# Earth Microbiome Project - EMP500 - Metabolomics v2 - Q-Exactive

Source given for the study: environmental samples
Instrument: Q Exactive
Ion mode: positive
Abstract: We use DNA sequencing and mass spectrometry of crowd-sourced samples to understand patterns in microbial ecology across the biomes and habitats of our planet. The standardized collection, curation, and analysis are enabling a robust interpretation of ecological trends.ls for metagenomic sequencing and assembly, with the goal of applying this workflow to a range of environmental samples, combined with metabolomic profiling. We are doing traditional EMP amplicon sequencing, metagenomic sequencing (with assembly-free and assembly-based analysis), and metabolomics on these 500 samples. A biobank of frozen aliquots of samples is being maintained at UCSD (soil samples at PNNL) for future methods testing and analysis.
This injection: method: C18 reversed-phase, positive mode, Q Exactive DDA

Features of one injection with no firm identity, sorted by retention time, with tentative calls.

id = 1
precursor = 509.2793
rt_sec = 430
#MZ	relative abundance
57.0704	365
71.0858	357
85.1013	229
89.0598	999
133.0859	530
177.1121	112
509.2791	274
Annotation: Best ion formula, uncertain: C29H43NaO4P+. This ion alone may not settle the call.

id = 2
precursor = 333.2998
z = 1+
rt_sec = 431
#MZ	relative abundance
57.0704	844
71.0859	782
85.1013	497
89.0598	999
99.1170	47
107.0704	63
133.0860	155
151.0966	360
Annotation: [M+H]+ of C19H40O4; a weak lead is 2-[2-(2-tridecoxyethoxy)ethoxy]ethanol, CCCCCCCCCCCCCOCCOCCOCCO or something close to it. Confidence 0.65.
Fragment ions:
  m/z 57.0704 C4H9+
  m/z 71.0859 C5H11+
  m/z 85.1013 C6H13+
  m/z 99.1170 C7H15+
  m/z 107.0704 C4H11O3+
  m/z 151.0966 C6H15O4+
Possible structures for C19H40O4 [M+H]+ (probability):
  2-[2-(2-tridecoxyethoxy)ethoxy]ethanol, CCCCCCCCCCCCCOCCOCCOCCO (65%)
  2-[2-[2-(11-methyldodecoxy)ethoxy]ethoxy]ethanol, CC(C)CCCCCCCCCCOCCOCCOCCO (4%)
  not listed (31%)

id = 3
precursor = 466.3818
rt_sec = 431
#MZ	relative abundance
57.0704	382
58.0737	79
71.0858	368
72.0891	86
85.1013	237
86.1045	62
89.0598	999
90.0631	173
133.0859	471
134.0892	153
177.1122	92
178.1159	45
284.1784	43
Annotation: C25H53O7+; most likely C25H52O7 as [M+H]+. No structure assigned. Likely class: Organooxygen compounds. The selected precursor is its M+1 isotope peak. Confidence 0.88.

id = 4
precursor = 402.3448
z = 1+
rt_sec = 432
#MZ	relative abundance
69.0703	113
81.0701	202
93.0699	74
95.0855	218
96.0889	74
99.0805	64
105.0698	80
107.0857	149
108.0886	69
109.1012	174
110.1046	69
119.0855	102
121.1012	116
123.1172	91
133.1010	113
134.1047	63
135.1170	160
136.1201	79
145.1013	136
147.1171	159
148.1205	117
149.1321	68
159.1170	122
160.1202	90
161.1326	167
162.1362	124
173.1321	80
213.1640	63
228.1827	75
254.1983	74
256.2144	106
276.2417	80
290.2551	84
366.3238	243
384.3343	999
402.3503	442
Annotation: The ion is C27H45O2+. The selected precursor is its M+1 isotope peak. Confidence 0.98.

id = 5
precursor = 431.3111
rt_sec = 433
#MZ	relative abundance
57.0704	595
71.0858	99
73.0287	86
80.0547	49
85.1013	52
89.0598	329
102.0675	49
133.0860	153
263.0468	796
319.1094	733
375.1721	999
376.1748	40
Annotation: Small ions: 133.0860 C6H13O3+, 89.0598 C4H9O2+, 85.1013 C6H13+, 73.0287 C3H5O2+, 71.0858 C5H11+, 57.0704 C4H9+. Often a marker: 133.0860 (polyethylene glycol unit), 89.0598 (polyethylene glycol unit); isomers are possible.

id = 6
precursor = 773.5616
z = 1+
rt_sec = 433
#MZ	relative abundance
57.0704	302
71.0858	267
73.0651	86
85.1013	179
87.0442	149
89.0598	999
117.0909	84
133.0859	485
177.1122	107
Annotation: Best ion formula, uncertain: C39H81O14+. Likely class: Organooxygen compounds. Confidence 0.82.
Fragment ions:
  m/z 57.0704 C4H9+
  m/z 71.0858 C5H11+
  m/z 73.0651 C4H9O+
  m/z 85.1013 C6H13+
  m/z 87.0442 C4H7O2+
  m/z 89.0598 C4H9O2+
  m/z 117.0909 C6H13O2+
  m/z 133.0859 C6H13O3+
  m/z 177.1122 C8H17O4+

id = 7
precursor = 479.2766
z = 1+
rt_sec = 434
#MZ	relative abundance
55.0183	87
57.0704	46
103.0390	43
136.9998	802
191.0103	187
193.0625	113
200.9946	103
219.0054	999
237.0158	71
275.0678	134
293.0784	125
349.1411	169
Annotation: Best ion formula, uncertain: C28H40NaO5+. This scan alone may not settle the call. Confidence 0.67.
Fragment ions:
  m/z 55.0183 C3H3O+
  m/z 57.0704 C4H9+
  m/z 103.0390 C4H7O3+
  m/z 193.0625 C12H10NaO+
  m/z 293.0784 C16H14NaO4+
  m/z 349.1411 C20H22NaO4+

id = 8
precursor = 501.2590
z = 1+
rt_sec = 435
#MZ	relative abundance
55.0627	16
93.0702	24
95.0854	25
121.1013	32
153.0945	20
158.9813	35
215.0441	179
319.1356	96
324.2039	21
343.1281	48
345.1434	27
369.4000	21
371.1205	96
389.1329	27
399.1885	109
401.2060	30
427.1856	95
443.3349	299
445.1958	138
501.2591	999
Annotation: Losses from the precursor: C4H8 to 445.1958. Small ions: 95.0854 C7H11+, 93.0702 C7H9+.

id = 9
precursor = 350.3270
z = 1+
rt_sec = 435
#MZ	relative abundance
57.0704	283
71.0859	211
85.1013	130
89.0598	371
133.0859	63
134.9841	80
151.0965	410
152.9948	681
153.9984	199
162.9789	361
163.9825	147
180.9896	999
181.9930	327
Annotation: The ion is C19H44NO4+. Some main peaks are unassigned, so the spectrum may be mixed.

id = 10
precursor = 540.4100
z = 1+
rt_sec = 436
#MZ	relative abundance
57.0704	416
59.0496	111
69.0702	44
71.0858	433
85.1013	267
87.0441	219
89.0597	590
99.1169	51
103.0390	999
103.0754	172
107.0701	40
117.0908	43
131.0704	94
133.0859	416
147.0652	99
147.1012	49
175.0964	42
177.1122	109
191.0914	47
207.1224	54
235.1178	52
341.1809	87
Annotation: [M+NH4]+ of C27H54O9; a weak lead is CCCCCCCCCCCCCOCCOCCOCCOCCOCCOCCOCC(=O)O or something close to it. Likely class: Carboxylic acids and derivatives. Confidence 0.68.
Fragment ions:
  m/z 57.0704 C4H9+
  m/z 59.0496 C3H7O+
  m/z 69.0702 C5H9+
  m/z 71.0858 C5H11+
  m/z 85.1013 C6H13+
  m/z 87.0441 C4H7O2+
  m/z 89.0597 C4H9O2+
  m/z 99.1169 C7H15+
  m/z 103.0390 C4H7O3+
  m/z 103.0754 C5H11O2+
  m/z 107.0701 C4H11O3+
  m/z 117.0908 C6H13O2+
  m/z 131.0704 C6H11O3+
  m/z 133.0859 C6H13O3+
  m/z 147.0652 C6H11O4+
  m/z 147.1012 C7H15O3+
  m/z 175.0964 C8H15O4+
  m/z 177.1122 C8H17O4+
  m/z 191.0914 C8H15O5+
  m/z 207.1224 C9H19O5+
  m/z 235.1178 C10H19O6+
  m/z 341.1809 C14H29O9+
Possible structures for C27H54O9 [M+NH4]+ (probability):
  CCCCCCCCCCCCCOCCOCCOCCOCCOCCOCCOCC(=O)O (68%)
  not listed (32%)

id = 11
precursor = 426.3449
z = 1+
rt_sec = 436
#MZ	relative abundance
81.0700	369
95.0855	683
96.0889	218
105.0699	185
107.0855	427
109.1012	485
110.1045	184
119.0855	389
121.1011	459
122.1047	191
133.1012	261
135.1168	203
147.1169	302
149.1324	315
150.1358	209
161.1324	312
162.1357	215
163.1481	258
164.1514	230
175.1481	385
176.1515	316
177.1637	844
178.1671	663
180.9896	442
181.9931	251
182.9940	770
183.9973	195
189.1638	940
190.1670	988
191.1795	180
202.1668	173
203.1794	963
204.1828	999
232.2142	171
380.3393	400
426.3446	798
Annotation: The ion is C29H45O2+. The selected precursor is its M+1 isotope peak. Confidence 0.97.

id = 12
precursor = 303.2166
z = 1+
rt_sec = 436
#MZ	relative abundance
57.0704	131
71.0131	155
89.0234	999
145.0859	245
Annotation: Tentatively dibutyl 2-butoxybutanedioate, CCCCOC(=O)CC(OCCCC)C(=O)OCCCC (C16H30O5, [M+H]+). Confidence 0.60.
Fragment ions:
  m/z 57.0704 C4H9+
  m/z 71.0131 C3H3O2+
  m/z 89.0234 C3H5O3+
  m/z 145.0859 C7H13O3+
Possible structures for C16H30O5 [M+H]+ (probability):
  dibutyl 2-butoxybutanedioate, CCCCOC(=O)CC(OCCCC)C(=O)OCCCC (60%)
  bis(2-methylpropyl) 2-(2-methylpropoxy)butanedioate, CC(C)COC(=O)CC(OCC(C)C)C(=O)OCC(C)C (9%)
  not listed (31%)

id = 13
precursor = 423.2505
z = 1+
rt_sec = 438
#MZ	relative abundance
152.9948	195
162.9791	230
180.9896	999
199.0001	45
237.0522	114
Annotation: Tentatively dibutyl 2-dibutoxyphosphorylbutanedioate, CCCCOC(=O)CC(C(=O)OCCCC)P(=O)(OCCCC)OCCCC (C20H39O7P, [M+H]+). Likely class: Organic phosphonic acids and derivatives. Confidence 0.63.
Fragment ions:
  m/z 152.9948 C3H6O5P+
  m/z 162.9791 C4H4O5P+
  m/z 180.9896 C4H6O6P+
  m/z 199.0001 C4H8O7P+
  m/z 237.0522 C8H14O6P+
Possible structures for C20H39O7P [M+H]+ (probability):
  dibutyl 2-dibutoxyphosphorylbutanedioate, CCCCOC(=O)CC(C(=O)OCCCC)P(=O)(OCCCC)OCCCC (63%)
  not listed (37%)

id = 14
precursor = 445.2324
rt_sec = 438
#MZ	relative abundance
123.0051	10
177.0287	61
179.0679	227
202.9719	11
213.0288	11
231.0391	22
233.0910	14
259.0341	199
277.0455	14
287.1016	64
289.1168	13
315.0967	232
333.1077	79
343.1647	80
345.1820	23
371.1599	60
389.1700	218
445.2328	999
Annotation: Tentatively dibutyl 2-dibutoxyphosphorylbutanedioate, CCCCOC(=O)CC(C(=O)OCCCC)P(=O)(OCCCC)OCCCC (C20H39O7P, [M+Na]+). Likely class: Organic phosphonic acids and derivatives. Confidence 0.54.
Fragment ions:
  m/z 123.0051 C4H4NaO3+
  m/z 177.0287 C4H11NaO4P+
  m/z 179.0679 C8H12NaO3+
  m/z 202.9719 C4H5NaO6P+
  m/z 213.0288 C7H11NaO4P+
  m/z 231.0391 C7H13NaO5P+
  m/z 233.0910 C8H19NaO4P+
  m/z 259.0341 C8H13NaO6P+
  m/z 277.0455 C8H15NaO7P+
  m/z 287.1016 C11H21NaO5P+
  m/z 289.1168 C11H23NaO5P+
  m/z 315.0967 C12H21NaO6P+
  m/z 333.1077 C12H23NaO7P+
  m/z 343.1647 C15H29NaO5P+
  m/z 345.1820 C17H30O5P+
  m/z 371.1599 C16H29NaO6P+
  m/z 389.1700 C16H31NaO7P+
  m/z 445.2328 C20H39NaO7P+ (precursor)
Possible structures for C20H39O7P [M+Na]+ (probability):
  dibutyl 2-dibutoxyphosphorylbutanedioate, CCCCOC(=O)CC(C(=O)OCCCC)P(=O)(OCCCC)OCCCC (54%)
  CC(C)COC(=O)CC(C(=O)OCC(C)C)P(=O)(OCC(C)C)OCC(C)C (in silico) (6%)
  not listed (40%)

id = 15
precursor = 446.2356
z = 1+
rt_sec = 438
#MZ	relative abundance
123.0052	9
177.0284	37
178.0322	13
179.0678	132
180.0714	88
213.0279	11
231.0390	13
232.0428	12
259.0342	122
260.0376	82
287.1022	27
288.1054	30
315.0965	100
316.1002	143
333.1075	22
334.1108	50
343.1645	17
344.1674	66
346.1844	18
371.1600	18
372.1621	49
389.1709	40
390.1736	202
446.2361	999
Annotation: The ion is C20H39NaO7P+. The selected precursor is its M+1 isotope peak.

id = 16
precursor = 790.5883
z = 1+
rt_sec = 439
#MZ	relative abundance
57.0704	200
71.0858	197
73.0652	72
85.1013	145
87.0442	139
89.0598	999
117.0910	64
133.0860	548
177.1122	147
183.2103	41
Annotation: C39H84NO14+; most likely C39H80O14 as [M+NH4]+. No structure assigned. Likely class: Organooxygen compounds. Confidence 0.90.
Fragment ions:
  m/z 57.0704 C4H9+
  m/z 71.0858 C5H11+
  m/z 73.0652 C4H9O+
  m/z 85.1013 C6H13+
  m/z 87.0442 C4H7O2+
  m/z 89.0598 C4H9O2+
  m/z 117.0910 C6H13O2+
  m/z 133.0860 C6H13O3+
  m/z 177.1122 C8H17O4+
  m/z 183.2103 C13H27+
Possible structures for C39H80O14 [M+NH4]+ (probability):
  CCCCCCCCCCCCCOCCOCCOCCOCCOCCOCCOCCOCCOCCOCCOCCOCCOCCO (26%)
  CC(C)CCCCCCCCCCOCCOCCOCCOCCOCCOCCOCCOCCOCCOCCOCCOCCOCCO (5%)
  not listed (69%)
